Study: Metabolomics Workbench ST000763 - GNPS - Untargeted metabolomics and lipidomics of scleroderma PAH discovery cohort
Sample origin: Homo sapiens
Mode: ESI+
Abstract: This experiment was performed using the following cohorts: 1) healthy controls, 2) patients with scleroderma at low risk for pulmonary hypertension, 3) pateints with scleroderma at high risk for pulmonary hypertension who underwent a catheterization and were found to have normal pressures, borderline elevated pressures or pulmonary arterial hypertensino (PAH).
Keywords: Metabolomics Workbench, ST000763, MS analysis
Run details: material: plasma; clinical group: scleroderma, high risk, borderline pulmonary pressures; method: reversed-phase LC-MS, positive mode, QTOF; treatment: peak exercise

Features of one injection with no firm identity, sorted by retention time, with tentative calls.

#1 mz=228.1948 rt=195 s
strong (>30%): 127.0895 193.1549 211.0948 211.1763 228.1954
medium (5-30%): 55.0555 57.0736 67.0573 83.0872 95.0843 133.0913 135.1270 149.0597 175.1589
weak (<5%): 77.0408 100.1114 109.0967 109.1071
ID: Ion formula C13H26NO2+; adduct and structure open. A better scan would help confirm this.

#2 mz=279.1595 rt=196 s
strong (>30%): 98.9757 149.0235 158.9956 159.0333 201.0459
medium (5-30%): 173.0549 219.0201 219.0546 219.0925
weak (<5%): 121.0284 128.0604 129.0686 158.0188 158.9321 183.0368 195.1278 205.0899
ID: Reads as calcium adduct ion (CaC10H27N2O4+). Confidence 0.73.

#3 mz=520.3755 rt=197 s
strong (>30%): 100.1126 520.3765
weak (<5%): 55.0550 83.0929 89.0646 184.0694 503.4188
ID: Tentative composition C27H55NO6P+. Class: Glycerophospholipids. Confidence 0.67.
Fragment ions: 520.3765 = precursor; 100.1126 = C6H14N+

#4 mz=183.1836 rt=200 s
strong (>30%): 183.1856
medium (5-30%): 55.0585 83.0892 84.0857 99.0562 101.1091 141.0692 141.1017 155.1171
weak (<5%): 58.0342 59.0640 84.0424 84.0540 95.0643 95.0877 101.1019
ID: No annotation.

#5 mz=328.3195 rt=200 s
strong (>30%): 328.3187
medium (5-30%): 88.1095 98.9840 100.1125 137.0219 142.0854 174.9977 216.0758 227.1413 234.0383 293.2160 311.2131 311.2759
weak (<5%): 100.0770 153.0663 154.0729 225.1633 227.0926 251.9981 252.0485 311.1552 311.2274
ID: Low-mass fragments fit 100.1125 C6H14N+.

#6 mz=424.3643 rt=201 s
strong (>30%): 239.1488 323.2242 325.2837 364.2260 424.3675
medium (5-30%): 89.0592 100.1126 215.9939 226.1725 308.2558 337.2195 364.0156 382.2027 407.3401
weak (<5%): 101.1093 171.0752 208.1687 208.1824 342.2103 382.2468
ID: Neutral losses: NH3 to 407.3401. Low-mass fragments fit 100.1126 C6H14N+, 89.0592 C4H9O2+.

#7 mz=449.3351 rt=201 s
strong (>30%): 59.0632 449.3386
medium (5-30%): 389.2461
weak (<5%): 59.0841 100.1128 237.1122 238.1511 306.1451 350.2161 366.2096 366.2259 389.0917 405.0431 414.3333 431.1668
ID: Tentative composition C26H45N2O4+. A better scan would help confirm this.

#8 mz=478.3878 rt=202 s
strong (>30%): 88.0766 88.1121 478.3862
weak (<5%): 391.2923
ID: Ranked ion formulas (unconfirmed): C29H52NO4+, score 0.81. Under C29H52NO4+: fragments: 88.1121 C5H14N+, 88.0766 C4H10NO+.
